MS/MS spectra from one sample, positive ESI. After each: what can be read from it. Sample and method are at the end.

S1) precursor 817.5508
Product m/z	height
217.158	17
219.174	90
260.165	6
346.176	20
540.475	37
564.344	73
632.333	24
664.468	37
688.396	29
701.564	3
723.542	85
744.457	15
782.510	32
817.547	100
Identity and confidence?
Tentative composition C48H73N4O7+. Likely class: Benzene and substituted derivatives. This scan alone may not settle the call. It comes off at 5.3 min.
Peak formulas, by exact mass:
m/z 217.158 C15H21O+
m/z 219.174 C15H23O+
m/z 260.165 C16H22NO2+
m/z 346.176 C18H24N3O4+
m/z 564.344 C33H46N3O5+
m/z 632.333 C36H46N3O7+
m/z 688.396 C40H54N3O7+
m/z 744.457 C44H62N3O7+ (loss of C4H11N)
m/z 782.510 C48H68N3O6+ (loss of H2O + NH3)
m/z 817.547 precursor

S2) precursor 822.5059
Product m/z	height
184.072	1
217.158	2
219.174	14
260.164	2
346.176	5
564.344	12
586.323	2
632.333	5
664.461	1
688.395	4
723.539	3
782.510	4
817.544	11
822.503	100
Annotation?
Tentative composition C48H69N3NaO7+. It comes off at 5.3 min.
Peak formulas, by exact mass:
m/z 586.323 C33H45N3NaO5+
m/z 822.503 precursor
Structure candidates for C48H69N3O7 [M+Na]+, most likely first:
CC(C)(C)c1cc(Cn2c(=O)n(Cc3cc(C(C)(C)C)c(O)c(C(C)(C)C)c3)c(=O)n(C(O)c3cc(C(C)(C)C)c(O)c(C(C)(C)C)c3)c2=O)cc(C(C)(C)C)c1O (in silico), p=0.05
CC(C)(C)c1cc(Cn2c(=O)n(Cc3cc(C(C)(C)C)c(O)c(C(C)(C)C)c3)c(=O)n(Cc3cc(C(C)(C)C)c(O)c(C(C)(C)CO)c3)c2=O)cc(C(C)(C)C)c1O (in silico), p=0.05
CC(C)(C)c1cc(Cn2c(=O)n(Cc3cc(C(C)(C)C)c(O)c(C(C)(C)C)c3)c(=O)n(Cc3cc(C(C)(C)C)c(O)c(C(C)(C)C)c3O)c2=O)cc(C(C)(C)C)c1O (in silico), p=0.03
none of these, p=0.87

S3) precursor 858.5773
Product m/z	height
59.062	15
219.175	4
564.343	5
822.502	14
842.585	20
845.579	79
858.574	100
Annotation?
Tentative composition C50H76N5O7+. This ion alone may not settle the call. It comes off at 5.3 min.

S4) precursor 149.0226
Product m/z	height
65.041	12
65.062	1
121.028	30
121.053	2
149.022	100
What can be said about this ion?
Tentative composition C8H5O3+. It comes off at 5.6 min.
Peak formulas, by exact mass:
m/z 121.028 C7H5O2+ (loss of CO)
m/z 149.022 precursor

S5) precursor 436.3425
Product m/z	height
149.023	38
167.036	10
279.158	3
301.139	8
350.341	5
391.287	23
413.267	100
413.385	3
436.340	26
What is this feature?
The ion is C26H46NO4+. This scan alone may not settle the call. Some main peaks are unassigned, so the spectrum may be mixed. It comes off at 5.6 min.

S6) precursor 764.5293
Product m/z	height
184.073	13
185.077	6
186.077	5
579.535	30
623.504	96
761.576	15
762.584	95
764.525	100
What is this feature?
Tentative composition C43H75NO8P+. This scan alone may not settle the call. It comes off at 6.3 min.
Peak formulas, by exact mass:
m/z 184.073 C5H15NO4P+
m/z 186.077 C8H12NO4+
m/z 579.535 C37H71O4+
m/z 623.504 C41H67O4+
m/z 764.525 precursor

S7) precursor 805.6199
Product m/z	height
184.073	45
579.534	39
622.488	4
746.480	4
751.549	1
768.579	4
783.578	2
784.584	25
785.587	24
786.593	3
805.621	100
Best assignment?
Likely formula C47H85N2O6P ([M+H]+, ion C47H86N2O6P+). It comes off at 6.4 min.

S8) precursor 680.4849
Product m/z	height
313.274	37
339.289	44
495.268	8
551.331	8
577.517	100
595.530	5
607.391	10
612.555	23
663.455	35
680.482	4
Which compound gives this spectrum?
Candidate ion formulas, none certain: C42H67NO4P+, score 0.10. Mass differences fit NH3 to 663.455. It comes off at 8.0 min.

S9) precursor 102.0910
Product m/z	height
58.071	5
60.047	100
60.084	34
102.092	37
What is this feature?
Tentative composition C5H12NO+. It comes off at 8.0 min.

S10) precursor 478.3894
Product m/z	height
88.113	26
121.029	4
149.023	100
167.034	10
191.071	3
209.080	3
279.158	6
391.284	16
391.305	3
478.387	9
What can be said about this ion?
Tentative composition C29H52NO4+. It comes off at 8.0 min.
Peak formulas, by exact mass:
m/z 88.113 C5H14N+
m/z 121.029 C7H5O2+
m/z 149.023 C8H5O3+
m/z 167.034 C8H7O4+
m/z 279.158 C16H23O4+
m/z 391.284 C24H39O4+ (loss of C5H13N)
m/z 478.387 precursor

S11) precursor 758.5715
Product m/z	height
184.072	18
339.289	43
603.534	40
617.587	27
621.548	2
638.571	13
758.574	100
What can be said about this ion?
Probably PC 34:2, C42H80NO8P, as [M+H]+. This scan alone may not settle the call. It comes off at 8.1 min.
Peak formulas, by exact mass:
m/z 184.072 C5H15NO4P+
m/z 339.289 C21H39O3+
m/z 603.534 C39H71O4+
m/z 617.587 C41H77O3+
m/z 621.548 C39H73O5+
m/z 638.571 C39H76NO5+
m/z 758.574 precursor

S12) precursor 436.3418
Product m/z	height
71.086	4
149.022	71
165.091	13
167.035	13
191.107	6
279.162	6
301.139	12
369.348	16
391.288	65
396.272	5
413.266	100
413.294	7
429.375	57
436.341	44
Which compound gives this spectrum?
The ion is C26H46NO4+. This scan alone may not settle the call. It comes off at 8.1 min.

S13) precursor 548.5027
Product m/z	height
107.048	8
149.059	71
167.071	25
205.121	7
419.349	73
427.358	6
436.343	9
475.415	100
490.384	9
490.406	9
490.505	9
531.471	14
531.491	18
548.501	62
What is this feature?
[M+NH4]+ of C35H62O3; probably Irganox 1076, CCCCCCCCCCCCCCCCCCOC(=O)CCc1cc(C(C)(C)C)c(O)c(C(C)(C)C)c1 or a near isomer. Likely class: Fatty Acyls. It comes off at 8.4 min.
Peak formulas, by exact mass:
m/z 107.048 C7H7O+
m/z 149.059 C9H9O2+
m/z 167.071 C9H11O3+
m/z 205.121 C13H17O2+
m/z 419.349 C27H47O3+
m/z 475.415 C31H55O3+ (loss of C4H11N)
m/z 548.501 precursor
Structure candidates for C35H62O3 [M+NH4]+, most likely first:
Irganox 1076, CCCCCCCCCCCCCCCCCCOC(=O)CCc1cc(C(C)(C)C)c(O)c(C(C)(C)C)c1, p=0.76
octadecyl 3-(2,3-ditert-butyl-4-hydroxyphenyl)propanoate, CCCCCCCCCCCCCCCCCCOC(=O)CCc1ccc(O)c(C(C)(C)C)c1C(C)(C)C, p=0.03
none of these, p=0.21

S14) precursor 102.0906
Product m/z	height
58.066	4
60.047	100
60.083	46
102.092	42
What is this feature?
Tentative composition C5H12NO+. It comes off at 8.5 min.

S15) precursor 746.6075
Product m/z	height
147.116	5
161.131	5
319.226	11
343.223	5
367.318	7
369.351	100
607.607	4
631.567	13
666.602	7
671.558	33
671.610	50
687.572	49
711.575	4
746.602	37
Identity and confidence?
Candidate ion formulas, none certain: C42H85NO7P+, score 0.81. If right, neutral C42H84NO7P, [M+H]+. Assuming C42H85NO7P+: fragment formulas: 687.572 C40H80O6P+, 671.610 C41H84O4P+, 631.567 C41H75O4+, 607.607 C40H79O3+, 369.351 C27H45+, 367.318 C23H43O3+, 343.223 C15H36O6P+, 319.226 C20H31O3+, 161.131 C12H17+, 147.116 C11H15+. It comes off at 8.6 min.

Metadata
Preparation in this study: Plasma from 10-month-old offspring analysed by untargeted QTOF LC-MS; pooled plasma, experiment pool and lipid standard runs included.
Sample metadata: run type: pooled QC
Dataset: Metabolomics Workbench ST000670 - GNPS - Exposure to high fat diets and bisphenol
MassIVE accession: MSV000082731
